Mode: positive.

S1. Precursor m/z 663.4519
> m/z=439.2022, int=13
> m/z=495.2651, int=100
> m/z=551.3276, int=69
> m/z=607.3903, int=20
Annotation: Likely Tris(2,4-di-tert-butylphenyl)phosphate, CC(C)(C)c1ccc(OP(=O)(Oc2ccc(C(C)(C)C)cc2C(C)(C)C)Oc2ccc(C(C)(C)C)cc2C(C)(C)C)c(C(C)(C)C)c1 (C42H63O4P, [M+H]+). Likely class: Organic phosphoric acids and derivatives. Estimated probability 0.80. Eluted at 76.5 min.
Structure candidates for C42H63O4P [M+H]+, most likely first: Tris(2,4-di-tert-butylphenyl)phosphate, CC(C)(C)c1ccc(OP(=O)(Oc2ccc(C(C)(C)C)cc2C(C)(C)C)Oc2ccc(C(C)(C)C)cc2C(C)(C)C)c(C(C)(C)C)c1: 80%; tris(3,5-ditert-butylphenyl) phosphate, CC(C)(C)c1cc(OP(=O)(Oc2cc(C(C)(C)C)cc(C(C)(C)C)c2)Oc2cc(C(C)(C)C)cc(C(C)(C)C)c2)cc(C(C)(C)C)c1: 4%; none of these: 16%
Fragment ions: 607.3903: C38H56O4P+ loss of C4H8; 551.3276: C34H48O4P+; 495.2651: C30H40O4P+; 439.2022: C26H32O4P+

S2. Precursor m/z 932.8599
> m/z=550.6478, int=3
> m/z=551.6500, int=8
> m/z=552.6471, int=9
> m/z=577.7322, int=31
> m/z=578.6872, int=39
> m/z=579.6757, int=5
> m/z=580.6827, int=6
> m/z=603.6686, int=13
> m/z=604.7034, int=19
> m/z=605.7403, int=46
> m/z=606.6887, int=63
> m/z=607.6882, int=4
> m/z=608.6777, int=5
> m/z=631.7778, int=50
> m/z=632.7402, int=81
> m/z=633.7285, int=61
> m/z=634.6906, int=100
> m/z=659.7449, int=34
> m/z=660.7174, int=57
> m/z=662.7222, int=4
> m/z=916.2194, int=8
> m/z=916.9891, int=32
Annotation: Composition C59H114NO6+; not identified further. Eluted at 72.5 min.

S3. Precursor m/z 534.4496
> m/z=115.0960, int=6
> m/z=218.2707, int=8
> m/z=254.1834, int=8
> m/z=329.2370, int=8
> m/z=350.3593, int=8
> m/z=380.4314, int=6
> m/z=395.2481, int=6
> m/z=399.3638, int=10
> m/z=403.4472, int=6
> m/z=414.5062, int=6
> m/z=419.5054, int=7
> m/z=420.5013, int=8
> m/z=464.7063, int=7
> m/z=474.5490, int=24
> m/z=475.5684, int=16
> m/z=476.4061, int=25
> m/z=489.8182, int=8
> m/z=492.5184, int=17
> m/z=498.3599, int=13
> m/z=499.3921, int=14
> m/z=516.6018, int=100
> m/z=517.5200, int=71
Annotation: Ion formula probably C33H60NO4+. Some main peaks are unassigned, so the spectrum may be mixed. Eluted at 75.3 min.

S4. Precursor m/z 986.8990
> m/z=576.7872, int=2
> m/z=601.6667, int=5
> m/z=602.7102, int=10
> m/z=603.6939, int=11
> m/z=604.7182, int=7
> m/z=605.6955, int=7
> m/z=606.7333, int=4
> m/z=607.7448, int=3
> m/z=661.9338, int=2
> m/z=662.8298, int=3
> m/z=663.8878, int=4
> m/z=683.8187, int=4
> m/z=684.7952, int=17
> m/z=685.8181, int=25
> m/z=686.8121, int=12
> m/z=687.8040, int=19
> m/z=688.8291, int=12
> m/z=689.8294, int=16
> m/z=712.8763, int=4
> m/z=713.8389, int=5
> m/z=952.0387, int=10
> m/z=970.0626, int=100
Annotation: Ion formula probably C63H118NO6+. The selected precursor is its M+2 isotope peak. Eluted at 72.8 min.

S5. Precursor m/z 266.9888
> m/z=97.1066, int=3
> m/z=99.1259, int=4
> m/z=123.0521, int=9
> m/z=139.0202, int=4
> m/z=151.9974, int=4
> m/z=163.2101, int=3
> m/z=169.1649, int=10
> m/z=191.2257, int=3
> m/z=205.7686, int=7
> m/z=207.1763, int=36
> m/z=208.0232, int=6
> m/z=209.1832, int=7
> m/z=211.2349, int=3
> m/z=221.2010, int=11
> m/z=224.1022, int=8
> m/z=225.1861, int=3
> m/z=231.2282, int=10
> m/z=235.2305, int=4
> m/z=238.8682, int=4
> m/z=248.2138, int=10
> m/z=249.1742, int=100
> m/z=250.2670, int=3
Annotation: Likely inorganic or metal-containing ion. This scan alone may not settle the call. Estimated probability 0.78. Eluted at 75.7 min.

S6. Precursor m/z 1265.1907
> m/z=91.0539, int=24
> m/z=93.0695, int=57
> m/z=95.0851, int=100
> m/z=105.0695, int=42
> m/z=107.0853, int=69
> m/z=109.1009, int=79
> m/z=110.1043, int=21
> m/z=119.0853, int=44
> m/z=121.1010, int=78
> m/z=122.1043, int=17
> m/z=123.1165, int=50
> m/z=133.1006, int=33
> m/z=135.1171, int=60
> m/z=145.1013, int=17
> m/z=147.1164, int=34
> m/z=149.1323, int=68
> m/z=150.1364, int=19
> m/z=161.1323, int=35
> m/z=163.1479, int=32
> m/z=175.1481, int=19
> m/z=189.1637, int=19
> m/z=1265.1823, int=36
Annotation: Fragments with one fitting formula: 163.1479 C12H19+, 161.1323 C12H17+, 149.1323 C11H17+, 147.1164 C11H15+, 145.1013 C11H13+, 135.1171 C10H15+, 133.1006 C10H13+, 123.1165 C9H15+, 121.1010 C9H13+, 119.0853 C9H11+, 109.1009 C8H13+, 107.0853 C8H11+, 105.0695 C8H9+, 95.0851 C7H11+, 93.0695 C7H9+, 91.0539 C7H7+. Eluted at 74.7 min.

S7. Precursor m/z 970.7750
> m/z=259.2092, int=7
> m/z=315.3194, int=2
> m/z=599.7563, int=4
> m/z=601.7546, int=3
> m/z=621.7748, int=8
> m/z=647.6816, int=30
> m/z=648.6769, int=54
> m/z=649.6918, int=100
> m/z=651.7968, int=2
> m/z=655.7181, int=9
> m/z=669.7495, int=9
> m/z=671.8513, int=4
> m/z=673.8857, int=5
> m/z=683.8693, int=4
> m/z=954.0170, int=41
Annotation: Ion formula probably C63H102NO6+. The selected precursor is its M+2 isotope peak. Eluted at 72.6 min.

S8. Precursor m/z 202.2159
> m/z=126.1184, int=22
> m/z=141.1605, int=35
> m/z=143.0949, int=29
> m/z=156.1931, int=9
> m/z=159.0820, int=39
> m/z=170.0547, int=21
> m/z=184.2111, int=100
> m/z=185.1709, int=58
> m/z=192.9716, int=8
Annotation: Ion formula probably C12H28NO+. Some main peaks are unassigned, so the spectrum may be mixed. Eluted at 75.0 min.

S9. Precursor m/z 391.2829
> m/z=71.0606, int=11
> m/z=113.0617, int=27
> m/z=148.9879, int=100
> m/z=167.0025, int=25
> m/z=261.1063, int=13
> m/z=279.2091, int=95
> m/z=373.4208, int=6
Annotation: Ion formula probably C24H39O4+. Some main peaks are unassigned, so the spectrum may be mixed. Eluted at 73.8 min.

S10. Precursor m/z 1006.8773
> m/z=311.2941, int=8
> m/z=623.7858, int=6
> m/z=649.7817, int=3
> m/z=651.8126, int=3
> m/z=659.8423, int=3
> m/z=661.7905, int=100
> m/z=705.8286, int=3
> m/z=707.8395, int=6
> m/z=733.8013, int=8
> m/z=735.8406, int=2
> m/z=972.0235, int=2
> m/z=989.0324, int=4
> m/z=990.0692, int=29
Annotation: Ion formula probably C65H116NO6+. Eluted at 72.5 min.

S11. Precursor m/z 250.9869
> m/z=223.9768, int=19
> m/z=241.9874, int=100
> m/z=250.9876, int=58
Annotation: Likely inorganic or metal-containing ion. Estimated probability 0.80. Eluted at 75.3 min.

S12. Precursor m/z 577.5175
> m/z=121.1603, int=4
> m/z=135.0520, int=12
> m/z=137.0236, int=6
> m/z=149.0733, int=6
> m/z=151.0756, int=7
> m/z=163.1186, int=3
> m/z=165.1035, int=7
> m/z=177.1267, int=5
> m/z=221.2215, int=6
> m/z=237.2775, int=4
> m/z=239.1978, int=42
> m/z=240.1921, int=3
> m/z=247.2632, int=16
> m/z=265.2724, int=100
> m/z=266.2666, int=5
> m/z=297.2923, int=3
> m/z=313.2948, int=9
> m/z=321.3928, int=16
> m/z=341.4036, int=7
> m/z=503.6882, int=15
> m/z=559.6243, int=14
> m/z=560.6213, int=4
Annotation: Composition C37H69O4+; not identified further. This scan alone may not settle the call. Some main peaks are unassigned, so the spectrum may be mixed. Eluted at 72.9 min.

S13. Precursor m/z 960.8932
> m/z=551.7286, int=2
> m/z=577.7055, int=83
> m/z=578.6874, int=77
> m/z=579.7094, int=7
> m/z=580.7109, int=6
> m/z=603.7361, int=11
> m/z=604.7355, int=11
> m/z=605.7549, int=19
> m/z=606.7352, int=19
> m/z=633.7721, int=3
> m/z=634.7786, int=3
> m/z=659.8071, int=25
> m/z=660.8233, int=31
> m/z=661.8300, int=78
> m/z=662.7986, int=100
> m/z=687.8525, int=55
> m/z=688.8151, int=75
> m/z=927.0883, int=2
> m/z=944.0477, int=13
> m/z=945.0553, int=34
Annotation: Ion formula probably C61H118NO6+. Eluted at 73.1 min.

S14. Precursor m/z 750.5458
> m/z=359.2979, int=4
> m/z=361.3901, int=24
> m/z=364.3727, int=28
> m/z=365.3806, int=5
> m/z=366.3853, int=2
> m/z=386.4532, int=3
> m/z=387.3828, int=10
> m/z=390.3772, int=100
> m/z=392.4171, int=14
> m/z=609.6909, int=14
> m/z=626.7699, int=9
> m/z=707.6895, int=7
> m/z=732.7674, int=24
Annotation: Composition C43H77NO7P+; not identified further. This scan alone may not settle the call. Some main peaks are unassigned, so the spectrum may be mixed. Eluted at 75.8 min.

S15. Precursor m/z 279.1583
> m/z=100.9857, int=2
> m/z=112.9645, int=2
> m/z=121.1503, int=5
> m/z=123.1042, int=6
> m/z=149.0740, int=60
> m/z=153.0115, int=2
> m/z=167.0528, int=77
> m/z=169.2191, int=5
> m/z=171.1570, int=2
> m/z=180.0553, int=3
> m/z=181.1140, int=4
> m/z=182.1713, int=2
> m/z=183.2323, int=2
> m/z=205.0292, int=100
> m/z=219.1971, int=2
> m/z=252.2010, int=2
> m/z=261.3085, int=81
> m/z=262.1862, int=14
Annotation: Composition C16H23O4+; not identified further. This scan alone may not settle the call. Some main peaks are unassigned, so the spectrum may be mixed. Eluted at 76.6 min.

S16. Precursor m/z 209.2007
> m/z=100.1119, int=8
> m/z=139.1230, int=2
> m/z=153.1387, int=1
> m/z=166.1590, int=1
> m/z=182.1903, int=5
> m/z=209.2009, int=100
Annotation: Ion C13H25N2+, likely [M+H]+ of C13H24N2; structure open. Estimated probability 0.82. Eluted at 75.9 min.
Fragment ions: 209.2009: C13H25N2+ (precursor); 182.1903: C12H24N+ loss of HCN; 166.1590: C11H20N+ loss of C2H5N; 153.1387: C9H17N2+ loss of C4H8; 139.1230: C8H15N2+ loss of C5H10; 100.1119: C6H14N+

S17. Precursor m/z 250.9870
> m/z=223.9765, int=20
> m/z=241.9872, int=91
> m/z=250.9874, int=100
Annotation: Likely inorganic or metal-containing ion. Estimated probability 0.80. Eluted at 76.5 min.

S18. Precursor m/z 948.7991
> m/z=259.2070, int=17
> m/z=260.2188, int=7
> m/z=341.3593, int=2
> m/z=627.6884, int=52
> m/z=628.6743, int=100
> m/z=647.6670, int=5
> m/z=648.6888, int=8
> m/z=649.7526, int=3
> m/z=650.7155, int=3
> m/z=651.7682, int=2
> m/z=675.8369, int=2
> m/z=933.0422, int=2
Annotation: Ion formula probably C61H106NO6+. Likely class: Glycerolipids. Estimated probability 0.87. Eluted at 72.9 min.
Fragment ions: 647.6670: C44H87O2+; 628.6743: C44H86N+

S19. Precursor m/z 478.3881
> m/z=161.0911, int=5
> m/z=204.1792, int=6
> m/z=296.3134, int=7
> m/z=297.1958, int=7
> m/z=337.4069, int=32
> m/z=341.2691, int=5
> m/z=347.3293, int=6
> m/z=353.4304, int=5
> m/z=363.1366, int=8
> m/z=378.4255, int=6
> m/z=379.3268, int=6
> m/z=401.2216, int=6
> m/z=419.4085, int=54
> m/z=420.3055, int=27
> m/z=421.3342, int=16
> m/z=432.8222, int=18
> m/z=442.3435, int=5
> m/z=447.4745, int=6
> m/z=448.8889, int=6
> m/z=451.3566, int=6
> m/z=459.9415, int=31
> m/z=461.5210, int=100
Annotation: Ion formula probably C29H52NO4+. Some main peaks are unassigned, so the spectrum may be mixed. Eluted at 75.7 min.

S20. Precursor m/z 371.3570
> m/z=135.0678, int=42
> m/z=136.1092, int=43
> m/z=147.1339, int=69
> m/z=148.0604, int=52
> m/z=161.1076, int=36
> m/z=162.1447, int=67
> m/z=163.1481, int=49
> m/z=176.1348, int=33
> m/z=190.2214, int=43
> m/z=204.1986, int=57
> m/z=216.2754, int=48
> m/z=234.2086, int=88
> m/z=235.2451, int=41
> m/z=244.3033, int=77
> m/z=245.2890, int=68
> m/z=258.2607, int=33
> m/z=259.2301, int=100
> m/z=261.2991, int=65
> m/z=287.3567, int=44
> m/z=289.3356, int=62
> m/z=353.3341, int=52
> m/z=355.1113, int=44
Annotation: Fragments with one fitting formula: 163.1481 C12H19+. Eluted at 74.2 min.

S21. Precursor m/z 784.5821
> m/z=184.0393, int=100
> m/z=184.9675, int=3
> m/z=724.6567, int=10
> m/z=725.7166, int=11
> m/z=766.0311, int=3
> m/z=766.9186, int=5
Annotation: Tentatively the lipid PC 36:3 (C44H82NO8P, [M+H]+). This scan alone may not settle the call. Estimated probability 0.67. Eluted at 73.6 min.
Fragment ions: 184.0393: C11H6NO2+

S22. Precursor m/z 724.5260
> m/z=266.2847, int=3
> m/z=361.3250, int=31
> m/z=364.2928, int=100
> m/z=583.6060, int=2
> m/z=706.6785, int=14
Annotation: Composition C41H75NO7P+; not identified further. This scan alone may not settle the call. Some main peaks are unassigned, so the spectrum may be mixed. Eluted at 74.6 min.

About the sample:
Source: Papio anubis
Mass spectrometer: LTQ Orbitrap Velos (Thermo Scientific)
Preparation in this study: Lipid extraction from fetal left ventricle tissue; nanoACQUITY UPLC HSS T3 reverse-phase column, positive ESI, LTQ Orbitrap Velos, m/z 200-2000.
Material: fetal cardiac tissue
Dataset: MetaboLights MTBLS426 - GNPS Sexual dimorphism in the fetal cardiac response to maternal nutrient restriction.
Keywords: Papio anubis
MassIVE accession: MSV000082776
